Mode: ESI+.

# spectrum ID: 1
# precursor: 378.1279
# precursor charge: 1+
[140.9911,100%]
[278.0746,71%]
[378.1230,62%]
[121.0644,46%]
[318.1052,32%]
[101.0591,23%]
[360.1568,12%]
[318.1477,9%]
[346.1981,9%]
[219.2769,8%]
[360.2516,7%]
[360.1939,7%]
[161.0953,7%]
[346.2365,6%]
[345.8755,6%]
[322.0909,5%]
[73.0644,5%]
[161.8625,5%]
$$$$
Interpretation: Neutral losses: C2H4O2 to 318.1052. Small ions: 121.0644 C8H9O+, 101.0591 C5H9O2+. Formula: undetermined. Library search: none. It comes off at 8.7 min.

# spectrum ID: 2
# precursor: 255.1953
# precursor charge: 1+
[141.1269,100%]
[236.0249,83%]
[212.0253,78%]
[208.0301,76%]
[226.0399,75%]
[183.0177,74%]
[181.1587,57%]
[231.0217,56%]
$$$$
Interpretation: The ion is C15H27O3+. A better scan would help confirm this. It comes off at 8.9 min.

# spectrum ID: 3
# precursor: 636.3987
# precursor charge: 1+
[133.0852,100%]
[89.0589,67%] = C4H9O2+
[109.1004,54%] = C8H13+
[155.1053,52%] = C9H15O2+
[257.1370,52%] = C13H21O5+
[309.2770,51%] = C20H37O2+
[213.1107,50%] = C11H17O4+
[71.0849,41%] = C5H11+
[95.0847,40%] = C7H11+
[59.0489,36%] = C3H7O+
[565.4225,33%]
[107.0847,27%] = C8H11+
[115.0749,27%] = C6H11O2+
[147.1161,26%] = C11H15+
[87.0433,25%] = C4H7O2+
[134.0828,25%]
[133.1001,25%]
[530.9814,24%]
$$$$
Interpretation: Ion formula probably C31H58NO12+. The call may need more than this one scan. It comes off at 10.9 min.

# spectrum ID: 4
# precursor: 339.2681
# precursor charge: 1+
[339.2661,100%] = C24H35O+ (precursor)
[321.2561,17%] = C24H33+
[307.1709,6%]
[321.1848,2%]
[109.1005,1%] = C8H13+
[321.2229,1%]
[295.2413,1%] = C22H31+
[149.1315,1%] = C11H17+
[211.1474,1%] = C16H19+
[159.1158,1%] = C12H15+
[95.0848,1%] = C7H11+
[229.1585,1%] = C16H21O+
[267.2104,1%] = C20H27+
[311.2369,1%]
[279.1759,1%]
[229.1937,1%] = C17H25+
[161.1319,1%] = C12H17+
[215.1786,1%] = C16H23+
$$$$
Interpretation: Ion formula probably C24H35O+. It comes off at 8.9 min.
Candidates for C24H34O [M+H]+, with the chance of each: C=C1CCCCC1=CC=C1CCCC2(C)C1CCC2C(C)C=CC=O 10%; CC12CCC3C(CCC4CC(=C5C=CC=C5)CCC43C)C1CCC2O 7%; CC12CCC(=O)C=C1CCC1C2=CCC2(C)C1CCC2(C)C1CCC1 7%; something else 76%

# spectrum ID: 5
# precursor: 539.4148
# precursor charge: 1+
[89.0591,100%] = C4H9O2+
[133.0852,65%]
[71.0850,19%] = C5H11+
[85.1006,19%] = C6H13+
[177.1113,13%] = C8H17O4+
[57.0694,10%] = C4H9+
[107.0696,8%] = C4H11O3+
[117.0903,8%] = C6H13O2+
[87.0434,7%] = C4H7O2+
[73.0642,6%] = C4H9O+
[130.0854,3%]
$$$$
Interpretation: [M+H]+ of C28H58O9; probably Octaethylene glycol monododecyl ether, CCCCCCCCCCCCOCCOCCOCCOCCOCCOCCOCCOCCO or a near isomer. Likely class: Organooxygen compounds. It comes off at 10.9 min.
Candidates for C28H58O9 [M+H]+, with the chance of each: Octaethylene glycol monododecyl ether, CCCCCCCCCCCCOCCOCCOCCOCCOCCOCCOCCOCCO 71%; something else 29%

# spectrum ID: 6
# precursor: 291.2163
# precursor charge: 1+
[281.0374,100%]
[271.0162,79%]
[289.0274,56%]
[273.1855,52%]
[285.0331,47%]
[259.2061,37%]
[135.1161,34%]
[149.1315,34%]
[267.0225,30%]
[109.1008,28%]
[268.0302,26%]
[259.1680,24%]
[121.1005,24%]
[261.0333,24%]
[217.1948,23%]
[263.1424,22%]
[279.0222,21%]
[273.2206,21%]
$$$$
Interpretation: Formula: undetermined. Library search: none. It comes off at 8.9 min.

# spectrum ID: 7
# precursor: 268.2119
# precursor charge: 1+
[117.0539,100%] = C5H9O3+
[244.8874,24%]
[147.1017,14%] = C7H15O3+
[236.1661,13%]
[208.0977,13%]
[205.1228,12%]
[117.0909,12%] = C6H13O2+
[236.1323,12%]
[234.9011,11%]
[216.8917,11%]
[223.1539,10%]
[103.0753,10%] = C5H11O2+
[233.1173,10%]
[236.1073,9%]
[219.1022,9%]
[245.0468,8%]
[89.0598,7%] = C4H9O2+
[236.0894,7%]
$$$$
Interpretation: Ion formula probably C12H30NO5+. This ion alone may not settle the call. It comes off at 14.6 min.

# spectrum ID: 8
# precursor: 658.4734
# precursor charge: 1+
[101.0591,100%] = C5H9O2+
[145.0851,14%] = C7H13O3+
[129.0910,10%] = C7H13O2+
[117.0546,9%] = C5H9O3+
[59.0494,8%] = C3H7O+
[117.0911,7%] = C6H13O2+
[157.1226,7%]
[348.1922,5%]
[551.1359,4%]
[258.2838,4%]
[479.1374,4%]
[143.1068,4%]
[133.0850,4%]
[389.7062,3%]
[252.9201,3%]
[115.0745,3%]
[334.0495,3%]
[400.2383,3%]
$$$$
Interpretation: Ion formula probably C32H68NO12+. It comes off at 9.2 min.
Candidates for C32H64O12 [M+NH4]+, with the chance of each: CC(=O)OC(C)COC(C)COC(C)COC(C)COC(C)COC(C)COC(C)COC(C)COC(C)COC(C)CO (in silico) 6%; CC(=O)OCC(C)OCC(C)OCC(C)OCC(C)OCC(C)OCC(C)OCC(C)OCC(C)OCC(C)OCC(C)O (in silico) 4%; CCC(=O)OCCOCC(C)OCC(C)OCC(C)OCC(C)OCC(C)OCC(C)OCC(C)OCC(C)OCC(C)O (in silico) 3%; something else 87%

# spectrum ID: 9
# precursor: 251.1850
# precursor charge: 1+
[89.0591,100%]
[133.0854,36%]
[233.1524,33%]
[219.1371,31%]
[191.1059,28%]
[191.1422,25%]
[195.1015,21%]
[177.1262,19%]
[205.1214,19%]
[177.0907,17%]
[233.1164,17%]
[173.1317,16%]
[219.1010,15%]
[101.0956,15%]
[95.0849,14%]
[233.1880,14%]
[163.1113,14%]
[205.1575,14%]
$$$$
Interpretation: Tentatively Tetraethyleneglycol monobutyl ether, CCCCOCCOCCOCCOCCO or a related isomer (C12H26O5, [M+H]+). It comes off at 15.0 min.

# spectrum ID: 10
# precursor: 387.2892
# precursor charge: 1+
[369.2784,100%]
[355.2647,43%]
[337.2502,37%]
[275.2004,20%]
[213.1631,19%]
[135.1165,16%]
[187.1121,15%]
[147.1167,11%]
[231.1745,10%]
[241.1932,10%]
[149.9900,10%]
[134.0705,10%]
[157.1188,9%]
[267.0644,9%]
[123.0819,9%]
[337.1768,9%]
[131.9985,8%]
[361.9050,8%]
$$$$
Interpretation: Small ions: 147.1167 C11H15+, 135.1165 C10H15+, 134.0705 C7H8N3+. Formula: undetermined. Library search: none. It comes off at 9.9 min.

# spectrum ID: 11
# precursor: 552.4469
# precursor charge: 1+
[129.0903,100%] = C7H13O2+
[115.0747,23%] = C6H11O2+
[71.0850,8%] = C5H11+
[85.1006,4%] = C6H13+
[89.0588,4%]
[133.0855,3%]
[117.0911,3%]
$$$$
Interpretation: C29H62NO8+; most likely C29H58O8 as [M+NH4]+. No structure assigned. It comes off at 11.0 min.

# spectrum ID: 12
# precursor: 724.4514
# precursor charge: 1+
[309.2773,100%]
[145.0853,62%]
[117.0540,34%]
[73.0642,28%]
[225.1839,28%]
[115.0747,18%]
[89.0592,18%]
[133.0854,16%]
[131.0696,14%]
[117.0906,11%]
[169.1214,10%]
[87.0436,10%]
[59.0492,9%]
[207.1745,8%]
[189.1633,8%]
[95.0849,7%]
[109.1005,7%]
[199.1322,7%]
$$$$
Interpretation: Small ions: 169.1214 C10H17O2+, 145.0853 C7H13O3+, 131.0696 C6H11O3+, 117.0906 C6H13O2+, 117.0540 C5H9O3+, 115.0747 C6H11O2+, 109.1005 C8H13+, 95.0849 C7H11+, 89.0592 C4H9O2+, 87.0436 C4H7O2+, 73.0642 C4H9O+, 59.0492 C3H7O+. Formula: undetermined. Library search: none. It comes off at 11.0 min.

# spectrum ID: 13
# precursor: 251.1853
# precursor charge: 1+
[89.0591,100%] = C4H9O2+
[133.0853,39%]
[219.1373,22%]
[233.1519,22%]
[191.1416,17%]
[101.0955,16%] = C6H13O+
[195.1221,15%] = C8H19O5+
[191.1055,15%]
[145.1218,15%] = C8H17O2+
[107.0695,13%] = C4H11O3+
[177.1268,12%]
[233.1154,11%]
[121.1007,9%] = C9H13+
[195.1023,9%]
[205.1203,9%]
[95.0847,9%] = C7H11+
[219.1007,8%]
[117.0902,8%] = C6H13O2+
$$$$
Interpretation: Tentatively Tetraethyleneglycol monobutyl ether, CCCCOCCOCCOCCOCCO or a related isomer (C12H26O5, [M+H]+). Likely class: Organooxygen compounds. It comes off at 14.2 min.
Candidates for C12H26O5 [M+H]+, with the chance of each: Tetraethyleneglycol monobutyl ether, CCCCOCCOCCOCCOCCO 34%; something else 66%

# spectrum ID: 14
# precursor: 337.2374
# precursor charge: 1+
[221.1528,100%] = C14H21O2+
[305.2101,15%] = C19H29O3+
[305.2462,11%]
[95.0849,7%] = C7H11+
[109.1007,6%] = C8H13+
[193.1215,6%] = C12H17O2+
[135.1160,5%] = C10H15+
[121.1007,5%] = C9H13+
[123.1161,5%] = C9H15+
[277.2162,5%]
[319.2619,4%]
[81.0693,4%] = C6H9+
[163.1470,4%]
[137.1316,3%]
[319.2035,3%]
[287.1996,3%]
[147.1165,3%]
[85.0642,3%]
$$$$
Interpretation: C20H33O4+; most likely C20H32O4 as [M+H]+. No structure assigned. It comes off at 10.2 min.

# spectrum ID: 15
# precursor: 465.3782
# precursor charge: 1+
[71.0850,100%] = C5H11+
[59.0487,43%] = C3H7O+
[117.0904,37%] = C6H13O2+
[57.0695,34%] = C4H9+
[89.0591,10%]
[97.1005,9%] = C7H13+
[113.1319,9%] = C8H17+
[103.0747,6%] = C5H11O2+
[83.0850,5%] = C6H11+
[133.0853,5%]
[101.0952,4%] = C6H13O+
[111.1161,4%] = C8H15+
[115.0741,4%]
[69.0693,3%]
[57.0333,3%]
$$$$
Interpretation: Ion formula probably C25H53O7+. Likely class: Organooxygen compounds. It comes off at 10.3 min.

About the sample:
Source given for the study: environmental samples
Instrument: LTQ Orbitrap Elite
Study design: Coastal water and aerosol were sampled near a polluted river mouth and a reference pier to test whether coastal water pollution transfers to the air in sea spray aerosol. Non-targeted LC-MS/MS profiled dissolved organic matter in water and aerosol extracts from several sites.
Material: seawater or river water
Method: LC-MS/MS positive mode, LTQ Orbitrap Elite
Setting: river water (Tijuana River)
Extract: PPL solid-phase extraction
Latitude and longitude as deposited: 32.55 N, 117.08 W
Site: Tijuana River
Data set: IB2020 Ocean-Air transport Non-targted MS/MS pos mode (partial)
